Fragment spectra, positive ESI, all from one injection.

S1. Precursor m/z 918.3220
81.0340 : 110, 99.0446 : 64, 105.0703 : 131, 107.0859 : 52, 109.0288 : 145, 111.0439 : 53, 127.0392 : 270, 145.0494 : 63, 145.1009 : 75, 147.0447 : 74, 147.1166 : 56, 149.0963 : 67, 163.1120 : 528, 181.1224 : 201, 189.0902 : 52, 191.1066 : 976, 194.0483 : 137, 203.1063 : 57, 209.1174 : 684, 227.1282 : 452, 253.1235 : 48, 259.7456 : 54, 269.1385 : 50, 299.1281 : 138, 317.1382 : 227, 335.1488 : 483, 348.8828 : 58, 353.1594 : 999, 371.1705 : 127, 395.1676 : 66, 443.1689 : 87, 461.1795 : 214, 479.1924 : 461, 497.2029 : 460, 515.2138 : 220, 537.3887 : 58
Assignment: Small ions: 163.1120 C11H15O+, 149.0963 C10H13O+, 147.1166 C11H15+, 145.1009 C11H13+, 127.0392 C6H7O3+, 111.0439 C6H7O2+, 109.0288 C6H5O2+, 107.0859 C8H11+, 105.0703 C8H9+, 99.0446 C5H7O2+, 81.0340 C5H5O+. Formula: undetermined. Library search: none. RT 303 s.

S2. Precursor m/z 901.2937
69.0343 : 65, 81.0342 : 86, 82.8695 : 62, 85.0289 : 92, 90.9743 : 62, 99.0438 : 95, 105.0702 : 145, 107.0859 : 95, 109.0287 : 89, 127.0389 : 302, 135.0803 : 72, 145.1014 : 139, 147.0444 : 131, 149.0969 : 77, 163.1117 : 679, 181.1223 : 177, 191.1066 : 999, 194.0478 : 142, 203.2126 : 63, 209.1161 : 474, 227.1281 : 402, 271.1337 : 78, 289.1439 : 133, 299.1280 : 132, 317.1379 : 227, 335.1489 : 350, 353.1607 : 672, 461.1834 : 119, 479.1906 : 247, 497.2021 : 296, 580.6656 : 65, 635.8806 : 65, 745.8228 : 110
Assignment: Small ions: 163.1117 C11H15O+, 149.0969 C10H13O+, 145.1014 C11H13+, 135.0803 C9H11O+, 127.0389 C6H7O3+, 109.0287 C6H5O2+, 107.0859 C8H11+, 105.0702 C8H9+, 85.0289 C4H5O2+, 81.0342 C5H5O+. Formula: undetermined. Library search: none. RT 303 s.

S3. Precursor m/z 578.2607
62.0608 : 203 [C2H8NO+], 69.0342 : 67 [C4H5O+], 97.0289 : 69 [C5H5O2+], 99.0445 : 101 [C5H7O2+], 109.0288 : 69 [C6H5O2+], 127.0392 : 155 [C6H7O3+], 145.0495 : 57 [C6H9O4+], 147.0442 : 201 [C9H7O2+], 197.0438 : 57 [C9H9O5+], 199.0760 : 54 [C13H11O2+], 207.0653 : 52 [C11H11O4+], 208.0966 : 188 [C11H14NO3+], 213.0547 : 125 [C13H9O3+], 215.0542 : 64, 227.0706 : 78 [C14H11O3+], 309.1494 : 79 [C20H21O3+], 311.1648 : 89 [C20H23O3+], 313.1443 : 52 [C19H21O4+], 327.1591 : 515 [C20H23O4+], 329.1382 : 352 [C19H21O5+], 329.1750 : 192 [C20H25O4+], 337.1437 : 390 [C21H21O4+], 353.1380 : 58 [C21H21O5+], 355.1537 : 999 [C21H23O5+], 372.1814 : 75 [C21H26NO5+], 373.1646 : 113 [C21H25O6+], 380.1859 : 69 [C23H26NO4+], 398.1960 : 558 [C23H28NO5+], 416.2064 : 590 [C23H30NO6+], 434.2171 : 77 [C23H32NO7+], 481.1870 : 96 [C27H29O8+], 499.1967 : 163 [C27H31O9+], 517.2077 : 65 [C27H33O10+], 542.2411 : 136 [C29H36NO9+], 560.2489 : 87 [C29H38NO10+], 578.2662 : 103 [C29H40NO11+ (precursor)]
Assignment: Best ion formula, uncertain: C29H40NO11+. (p = 0.78). RT 306 s.

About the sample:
Organism or sample type: Pachystachys lutea
MS platform: Orbitrap Fusion
Setting: botanical garden, adult live plants
Material: leaf
Project: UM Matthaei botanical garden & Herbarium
